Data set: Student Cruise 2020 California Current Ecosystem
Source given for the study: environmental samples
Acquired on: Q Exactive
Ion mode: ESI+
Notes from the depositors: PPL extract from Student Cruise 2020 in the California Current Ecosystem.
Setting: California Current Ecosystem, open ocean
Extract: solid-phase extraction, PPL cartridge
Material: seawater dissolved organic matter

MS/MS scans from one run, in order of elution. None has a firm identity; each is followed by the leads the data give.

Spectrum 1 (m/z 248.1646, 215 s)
• 96.081/3 <C6H10N+>
• 97.065/1 <C6H9O+>
• 100.076/1 <C5H10NO+>
• 112.076/3 <C6H10NO+>
• 142.086/1 <C7H12NO2+>
• 149.071/2
• 160.112/1 <C11H14N+>
• 166.087/1 <C9H12NO2+>
• 174.113/2
• 188.107/2 <C12H14NO+>
• 188.143/1 <C13H18N+>
• 202.123/3 <C13H16NO+>
• 202.143/2
• 203.082/3
• 206.081/2
• 216.064/1
• 216.102/2
• 216.123/1
• 230.118/6
• 230.138/6
• 230.155/1 <C15H20NO+>
• 248.165/100 <precursor>
Which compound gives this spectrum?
Tentative composition C15H22NO2+. Estimated probability 0.73.

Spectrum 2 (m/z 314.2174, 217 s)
• 89.060/70 <C4H9O2+>
• 98.061/4
• 100.113/4
• 103.076/100 <C5H11O2+ from *CCOCCOC>
• 133.086/43
• 147.102/28 <C7H15O3+ from *CCOCCOCCOC>
• 177.112/10
• 209.138/2
• 253.165/3
• 261.112/2
• 279.123/4
• 297.140/5
• 297.191/42 <C13H29O7+>
Identity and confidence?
Likely hexaethylene glycol monomethyl ether, COCCOCCOCCOCCOCCOCCO (C13H28O7, [M+NH4]+). Likely class: Organooxygen compounds. Estimated probability 0.80.
Chance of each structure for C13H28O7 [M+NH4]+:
- 80% hexaethylene glycol monomethyl ether, COCCOCCOCCOCCOCCOCCO
- 20% none of these

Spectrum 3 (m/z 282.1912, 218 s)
• 87.045/18 <C4H7O2+>
• 89.024/10 <C3H5O3+>
• 89.060/100 <C4H9O2+>
• 95.050/12 <C6H7O+>
• 111.045/20 <C6H7O2+>
• 124.076/14 <C7H10NO+>
• 133.086/42
• 133.101/13
• 138.091/10 <C8H12NO+>
• 177.112/29 <C8H17O4+>
• 183.065/14
• 201.076/18
• 204.102/10
• 208.132/11
• 222.114/12
• 222.148/21
• 236.128/10
• 236.201/14
• 246.150/12
• 264.121/22
• 264.161/13
• 264.196/44
Annotation?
Tentative composition C12H28NO6+. Estimated probability 0.68.
Chance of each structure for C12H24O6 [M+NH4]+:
- 30% 18-Crown-6, C1COCCOCCOCCOCCOCCO1
- 70% none of these

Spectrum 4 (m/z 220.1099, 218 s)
• 81.071/7 <C6H9+>
• 82.066/2
• 96.081/3
• 98.097/9 <C6H12N+>
• 138.128/100 <C9H16N+>
• 146.060/5
• 156.138/7
• 160.112/4
• 162.068/10
• 178.062/3
• 188.107/10
• 202.099/4
• 202.122/4
• 220.109/64 <precursor>
What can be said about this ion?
Likely formula C9H18NO3P ([M+H]+, ion C9H19NO3P+). This scan alone may not settle the call. Estimated probability 0.73.

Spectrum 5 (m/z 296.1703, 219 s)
• 87.045/38 <C4H7O2+>
• 89.060/50 <C4H9O2+>
• 103.039/100 <C4H7O3+>
• 127.039/17 <C6H7O3+>
• 131.071/27 <C6H11O3+>
• 133.086/16
• 147.065/12 <C6H11O4+>
• 169.050/14
• 175.097/14 <C8H15O4+>
• 177.112/14 <C8H17O4+>
• 191.092/8 <C8H15O5+>
• 197.045/39
• 222.150/7
• 236.164/8
• 251.143/13
• 261.114/6
• 264.124/7
• 269.160/11 <C11H25O7+>
• 278.140/19
• 278.177/9
• 278.212/19
• 279.145/32 <C12H23O7+>
Best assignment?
Tentative composition C12H26NO7+. Estimated probability 0.52.

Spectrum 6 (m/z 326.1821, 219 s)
• 87.045/5 <C4H7O2+>
• 125.060/8 <C7H9O2+>
• 193.109/9 <C9H13N4O+>
• 195.065/4 <C10H11O4+>
• 195.111/4 <C8H13N5O+•>
• 208.119/13 <C9H14N5O+>
• 209.128/4 <C11H17N2O2+>
• 227.091/4 <C9H13N3O4+•>
• 233.128/9 <C11H15N5O+•>
• 234.135/37
• 248.151/11 <C12H18N5O+>
• 273.111/4
• 276.146/6 <C13H18N5O2+>
• 280.140/4 <C12H18N5O3+>
• 281.150/10
• 291.122/11
• 294.156/8
• 308.173/37 <C14H22N5O3+>
• 308.223/8
• 309.136/16
• 311.158/14
• 326.184/100 <precursor>
Annotation?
Likely formula C14H23N5O4 ([M+H]+, ion C14H24N5O4+). Estimated probability 0.76.

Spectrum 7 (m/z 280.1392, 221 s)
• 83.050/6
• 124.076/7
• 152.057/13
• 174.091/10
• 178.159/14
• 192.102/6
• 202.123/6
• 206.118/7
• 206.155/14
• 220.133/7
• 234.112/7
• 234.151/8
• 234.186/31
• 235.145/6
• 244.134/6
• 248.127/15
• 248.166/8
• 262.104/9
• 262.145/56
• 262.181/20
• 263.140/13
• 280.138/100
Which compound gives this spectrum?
Small ions: 83.050 C5H7O+. No confident formula. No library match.

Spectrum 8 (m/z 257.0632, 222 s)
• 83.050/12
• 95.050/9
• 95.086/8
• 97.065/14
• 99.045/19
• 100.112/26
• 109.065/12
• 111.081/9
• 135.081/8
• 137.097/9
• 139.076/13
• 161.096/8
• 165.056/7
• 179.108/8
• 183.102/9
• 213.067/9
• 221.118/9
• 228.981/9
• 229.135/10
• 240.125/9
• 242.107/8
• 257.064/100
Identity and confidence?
Small ions: 99.045 C5H7O2+, 97.065 C6H9O+, 95.050 C6H7O+, 83.050 C5H7O+. No confident formula. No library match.
